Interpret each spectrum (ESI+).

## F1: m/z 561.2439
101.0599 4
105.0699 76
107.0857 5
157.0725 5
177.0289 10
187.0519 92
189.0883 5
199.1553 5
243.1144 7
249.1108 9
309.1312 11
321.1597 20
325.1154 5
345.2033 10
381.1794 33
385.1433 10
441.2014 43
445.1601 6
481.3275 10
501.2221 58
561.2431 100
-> Losses from the precursor: C2H4O2 to 501.2221, C6H12O6 to 381.1794. Low-mass fragments fit 107.0857 C8H11+, 105.0699 C8H9+. Retention time: 4.8 min.

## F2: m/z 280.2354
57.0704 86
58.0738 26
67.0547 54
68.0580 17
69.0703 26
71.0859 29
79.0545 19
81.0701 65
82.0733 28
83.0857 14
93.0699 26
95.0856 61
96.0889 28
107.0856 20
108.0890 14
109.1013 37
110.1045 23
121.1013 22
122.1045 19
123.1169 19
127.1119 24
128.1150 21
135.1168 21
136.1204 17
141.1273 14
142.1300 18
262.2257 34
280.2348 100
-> The ion is C18H31O2+. Class: Fatty Acyls. The selected precursor is its M+1 isotope peak. Estimated probability 0.96. Retention time: 4.8 min.

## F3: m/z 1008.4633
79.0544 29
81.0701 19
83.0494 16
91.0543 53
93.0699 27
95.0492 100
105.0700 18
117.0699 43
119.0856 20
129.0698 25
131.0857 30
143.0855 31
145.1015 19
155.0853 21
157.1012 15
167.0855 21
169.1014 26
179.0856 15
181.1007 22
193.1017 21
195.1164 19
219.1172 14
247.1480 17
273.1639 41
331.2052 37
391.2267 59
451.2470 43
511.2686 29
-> Low-mass fragments fit 169.1014 C13H13+, 157.1012 C12H13+, 155.0853 C12H11+, 145.1015 C11H13+, 143.0855 C11H11+, 131.0857 C10H11+, 129.0698 C10H9+, 119.0856 C9H11+, 117.0699 C9H9+, 105.0700 C8H9+, 95.0492 C6H7O+, 93.0699 C7H9+, 91.0543 C7H7+, 83.0494 C5H7O+, 81.0701 C6H9+, 79.0544 C6H7+. Retention time: 4.8 min.

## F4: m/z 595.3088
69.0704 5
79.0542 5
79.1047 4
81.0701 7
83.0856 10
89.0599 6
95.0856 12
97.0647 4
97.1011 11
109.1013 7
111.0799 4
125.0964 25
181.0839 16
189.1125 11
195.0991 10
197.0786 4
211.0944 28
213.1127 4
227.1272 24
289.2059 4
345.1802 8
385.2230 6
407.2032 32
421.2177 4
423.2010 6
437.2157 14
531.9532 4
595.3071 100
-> Low-mass fragments fit 125.0964 C8H13O+, 109.1013 C8H13+, 97.1011 C7H13+, 97.0647 C6H9O+, 95.0856 C7H11+, 89.0599 C4H9O2+, 83.0856 C6H11+, 81.0701 C6H9+, 79.0542 C6H7+, 69.0704 C5H9+. Tentative formulas, best first: C29H48NaO11+, score 0.21. Retention time: 4.8 min.

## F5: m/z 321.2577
81.0701 5 C6H9+
93.0700 2 C7H9+
95.0855 5 C7H11+
105.0700 5 C8H9+
107.0856 4 C8H11+
109.1013 4 C8H13+
119.0857 2 C9H11+
121.1013 3 C9H13+
131.0856 3 C10H11+
133.1014 3 C10H13+
135.1168 3 C10H15+
145.1012 4 C11H13+
147.1167 2 C11H15+
149.1329 3 C11H17+
157.1013 3 C12H13+
159.1170 8 C12H15+
173.1325 5 C13H17+
199.1476 2 C15H19+
211.1483 12 C16H19+
213.1635 2 C16H21+
225.1643 4 C17H21+ (C7H12 lost)
227.1800 2 C17H23+ (C7H10 lost)
239.1792 3 C18H23+ (C6H10 lost)
251.1800 3 C19H23+ (C5H10 lost)
265.1957 8 C20H25+ (C4H8 lost)
279.2109 4 C21H27+ (C3H6 lost)
307.0833 2
321.2580 100 precursor
-> Ion formula probably C24H33+. This scan alone may not settle the call. Estimated probability 0.85. Retention time: 4.8 min.
Structure candidates for C24H36O2 [M+H-2H2O]+, most likely first: CC12CCC(O)CC1=CC(O)C1C2CCC2(C)C(C3=CCCC3)CCC12 (0.26); CC#CC(C)(O)C1CCC2C3CC=C4CC(O)CCC4(C)C3CCC21C (0.05); CC12CCC(C3=CCCC3)CC1=CC(O)C1C2CCC2(C)C(O)CCC12 (0.05); C=CCC1(O)CC2C3CC=C4CC(O)CCC4(C)C3CCC2(C)C1=CC (0.03); not listed (0.61)

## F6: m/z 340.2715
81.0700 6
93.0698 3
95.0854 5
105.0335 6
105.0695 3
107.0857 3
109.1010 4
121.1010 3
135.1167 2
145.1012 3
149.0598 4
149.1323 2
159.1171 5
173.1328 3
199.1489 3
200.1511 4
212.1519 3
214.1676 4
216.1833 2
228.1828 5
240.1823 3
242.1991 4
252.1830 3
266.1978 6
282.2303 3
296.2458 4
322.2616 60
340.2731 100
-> Losses from the precursor: H2O to 322.2616. Low-mass fragments fit 159.1171 C12H15+, 121.1010 C9H13+, 109.1010 C8H13+, 107.0857 C8H11+, 95.0854 C7H11+, 93.0698 C7H9+, 81.0700 C6H9+. Retention time: 4.8 min.

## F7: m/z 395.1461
55.0548 6 C4H7+
60.0813 18
67.0546 12 C5H7+
69.0702 9 C5H9+
81.0701 17 C6H9+
85.0286 88 C4H5O2+
86.0319 15
93.0698 11 C7H9+
95.0493 11 C6H7O+
95.0857 15 C7H11+
99.0442 17 C5H7O2+
105.0336 10 C7H5O+
105.0701 9 C8H9+
107.0856 13 C8H11+
109.1012 11 C8H13+
121.1010 11 C9H13+
131.0854 9 C10H11+
133.1010 9 C10H13+
135.1167 8 C10H15+
145.1011 12 C11H13+
147.1173 10 C11H15+
149.0598 35 C9H9O2+
155.0701 32 C8H11O3+
157.1011 7 C12H13+
159.1168 9 C12H15+
243.0980 7
271.1215 13
395.1490 100 precursor
-> Ion formula probably C21H24NaO6+. This scan alone may not settle the call. Estimated probability 0.69. Retention time: 4.8 min.

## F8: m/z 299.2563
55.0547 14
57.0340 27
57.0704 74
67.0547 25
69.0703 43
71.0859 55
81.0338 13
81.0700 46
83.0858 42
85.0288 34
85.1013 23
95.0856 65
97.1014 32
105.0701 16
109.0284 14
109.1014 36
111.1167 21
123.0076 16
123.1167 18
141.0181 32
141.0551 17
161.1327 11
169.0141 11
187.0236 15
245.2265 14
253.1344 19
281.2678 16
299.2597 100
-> Low-mass fragments fit 123.1167 C9H15+, 111.1167 C8H15+, 109.1014 C8H13+, 97.1014 C7H13+, 95.0856 C7H11+, 85.1013 C6H13+, 85.0288 C4H5O2+, 83.0858 C6H11+, 81.0700 C6H9+, 81.0338 C5H5O+, 71.0859 C5H11+, 69.0703 C5H9+, 67.0547 C5H7+, 57.0704 C4H9+, 57.0340 C3H5O+, 55.0547 C4H7+. Retention time: 4.9 min.

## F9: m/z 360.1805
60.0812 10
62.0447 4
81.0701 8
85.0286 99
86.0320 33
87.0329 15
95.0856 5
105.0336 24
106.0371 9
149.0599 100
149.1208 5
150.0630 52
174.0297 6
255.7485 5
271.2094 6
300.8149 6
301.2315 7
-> Low-mass fragments fit 95.0856 C7H11+, 85.0286 C4H5O2+, 81.0701 C6H9+, 60.0812 C3H10N+. Retention time: 4.9 min.

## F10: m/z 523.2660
55.0183 8 C3H3O+
57.0705 4 C4H9+
69.0703 3
81.0699 4
97.1013 4
125.0963 4 C8H13O+
145.0049 9 C5H6O3P+
149.0601 4
152.9949 15 C3H6O5P+
162.9791 13 C4H4O5P+
180.9898 65 C4H6O6P+
188.9944 4 C6H6O5P+
189.1125 3
191.0099 5 C6H8O5P+
199.0008 3
207.0047 4
216.9906 8 C7H6O6P+
219.0054 14 C7H8O6P+
235.0004 56 C7H8O7P+
237.0523 10 C8H14O6P+
244.9845 19 C8H6O7P+
262.9952 100 C8H8O8P+
319.0580 19
331.0864 5
337.0678 5 C12H18O9P+
375.1218 9
393.1310 5 C16H26O9P+
449.1940 9 C20H34O9P+ (C4H10O lost)
-> Ion formula probably C24H44O10P+. Estimated probability 0.57. Retention time: 4.9 min.
Structure candidates for C24H43O10P [M+H]+, most likely first: CCCCOC(=O)CC(C(=O)OCCCC)P(=O)(O)C(CC(=O)OCCCC)C(=O)OCCCC (in silico) (0.22); not listed (0.78)

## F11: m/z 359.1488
85.0286 10 C4H5O2+
105.0336 14 C7H5O+
149.0599 100 C9H9O2+
-> [M+H]+ of C20H22O6; best candidate, uncertain: Triethylene glycol dibenzoate, O=C(OCCOCCOCCOC(=O)c1ccccc1)c1ccccc1. Class: Benzene and substituted derivatives. Estimated probability 0.60. Retention time: 4.9 min.
Structure candidates for C20H22O6 [M+H]+, most likely first: Triethylene glycol dibenzoate, O=C(OCCOCCOCCOC(=O)c1ccccc1)c1ccccc1 (0.60); not listed (0.40)

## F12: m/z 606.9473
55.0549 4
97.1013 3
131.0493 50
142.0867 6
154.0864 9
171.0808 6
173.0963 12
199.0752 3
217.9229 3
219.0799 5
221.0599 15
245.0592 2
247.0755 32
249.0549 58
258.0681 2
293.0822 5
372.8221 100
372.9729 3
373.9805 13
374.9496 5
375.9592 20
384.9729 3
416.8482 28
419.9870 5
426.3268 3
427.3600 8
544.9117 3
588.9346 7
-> Low-mass fragments fit 154.0864 C8H12NO2+, 142.0867 C7H12NO2+. Retention time: 4.9 min.

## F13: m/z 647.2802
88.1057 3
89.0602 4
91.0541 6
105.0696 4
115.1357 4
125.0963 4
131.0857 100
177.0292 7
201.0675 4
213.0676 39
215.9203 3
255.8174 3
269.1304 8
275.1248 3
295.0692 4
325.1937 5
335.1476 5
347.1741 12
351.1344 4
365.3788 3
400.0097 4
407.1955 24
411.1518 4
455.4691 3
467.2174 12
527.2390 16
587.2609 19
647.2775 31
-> Losses from the precursor: C6H12O6 to 467.2174. Low-mass fragments fit 131.0857 C10H11+, 91.0541 C7H7+. Retention time: 4.9 min.

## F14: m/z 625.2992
131.0856 100 C10H11+
187.1490 3
201.0656 3
213.0676 51 C12H14KO+
227.1288 2
269.1304 22 C16H22KO+
313.1925 3
325.1925 18 C20H30KO+
337.1053 4
385.2127 2
494.9487 2
-> Ion formula probably C30H50KO11+. This ion alone may not settle the call. Estimated probability 0.61. Retention time: 4.9 min.

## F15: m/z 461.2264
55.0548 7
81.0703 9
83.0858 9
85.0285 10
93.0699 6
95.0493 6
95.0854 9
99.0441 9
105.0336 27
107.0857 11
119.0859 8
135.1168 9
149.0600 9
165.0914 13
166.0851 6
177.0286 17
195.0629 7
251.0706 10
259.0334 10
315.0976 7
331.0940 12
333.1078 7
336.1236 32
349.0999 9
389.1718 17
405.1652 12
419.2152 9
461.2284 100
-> Losses from the precursor: C2H2O to 419.2152, C4H8 to 405.1652. Low-mass fragments fit 165.0914 C10H13O2+, 135.1168 C10H15+, 119.0859 C9H11+, 107.0857 C8H11+, 99.0441 C5H7O2+, 95.0854 C7H11+, 95.0493 C6H7O+, 93.0699 C7H9+, 85.0285 C4H5O2+, 83.0858 C6H11+, 81.0703 C6H9+, 55.0548 C4H7+. Retention time: 5.0 min.

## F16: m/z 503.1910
59.0498 3
89.0600 3
95.0856 2
99.0442 5 C5H7O2+
105.0336 18 C7H5O+
149.0599 100 C9H9O2+
163.0756 10 C10H11O2+
193.0858 11 C11H13O3+
337.1294 2
-> Ion formula probably C26H31O10+. Class: Benzene and substituted derivatives. Estimated probability 0.83. Retention time: 5.0 min.

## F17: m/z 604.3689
55.0548 7 C4H7+
59.0497 3
67.0546 17 C5H7+
79.0546 3
81.0701 4
83.0856 11 C6H11+
93.0700 5 C7H9+
95.0854 3
97.1013 36 C7H13+
107.0856 10 C8H11+
109.1012 28 C8H13+
125.0963 51 C8H13O+
135.0808 6 C9H11O+
153.0911 7 C9H13O2+
155.1069 6 C9H15O2+
171.1020 10 C9H15O3+
173.1177 8 C9H17O3+
189.1122 50 C9H17O4+
227.1282 100 C12H19O4+
245.1382 5 C12H21O5+
372.8221 9
381.2272 10 C21H33O6+
397.2224 25 C21H33O7+
399.2378 47 C21H35O7+
415.2319 22 C21H35O8+
416.8472 3
551.3194 6
569.3327 12 C30H49O10+ (H2O + NH3 lost)
-> Ion formula probably C30H54NO11+. Retention time: 5.0 min.

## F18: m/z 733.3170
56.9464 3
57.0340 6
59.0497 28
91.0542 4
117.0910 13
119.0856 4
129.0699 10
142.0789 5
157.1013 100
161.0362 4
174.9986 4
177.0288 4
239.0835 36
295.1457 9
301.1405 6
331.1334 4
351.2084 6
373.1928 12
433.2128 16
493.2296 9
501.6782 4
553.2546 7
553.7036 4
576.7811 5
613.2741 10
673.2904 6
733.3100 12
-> Low-mass fragments fit 157.1013 C12H13+, 129.0699 C10H9+, 117.0910 C6H13O2+, 59.0497 C3H7O+, 57.0340 C3H5O+. Retention time: 5.0 min.

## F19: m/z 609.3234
55.0548 5 C4H7+
59.0494 3 C3H7O+
67.0547 10 C5H7+
79.0546 5 C6H7+
81.0702 4 C6H9+
83.0857 11 C6H11+
93.0700 5 C7H9+
97.1014 24 C7H13+
107.0851 7 C8H11+
109.1012 17 C8H13+
125.0963 35 C8H13O+
127.0400 4
135.0804 4 C9H11O+
153.0908 4 C9H13O2+
171.1024 5 C9H15O3+
189.1130 22 C9H17O4+
195.0994 20 C9H16NaO3+
211.0936 26 C9H16NaO4+
211.8328 3
227.1277 23 C12H19O4+
286.1327 4
417.9784 5
421.2205 36 C21H34NaO7+
437.2136 15 C21H34NaO8+
486.1248 4
557.4575 4
609.3245 100 precursor
-> Ion formula probably C30H50NaO11+. Retention time: 5.0 min.

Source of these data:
Species: Homo sapiens
Acquired on: Q Exactive
Study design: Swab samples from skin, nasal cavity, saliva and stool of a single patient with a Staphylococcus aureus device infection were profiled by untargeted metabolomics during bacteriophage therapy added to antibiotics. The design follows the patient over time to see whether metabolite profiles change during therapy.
Sample metadata: material: feces swab; time: day 18; extract: ethanol-water (9:1); treatment: bacteriophage therapy with antibiotics; method: C18 reverse phase, positive ESI, Q Exactive; clinical group: Staphylococcus aureus device infection
Project: Bacteriophage
MassIVE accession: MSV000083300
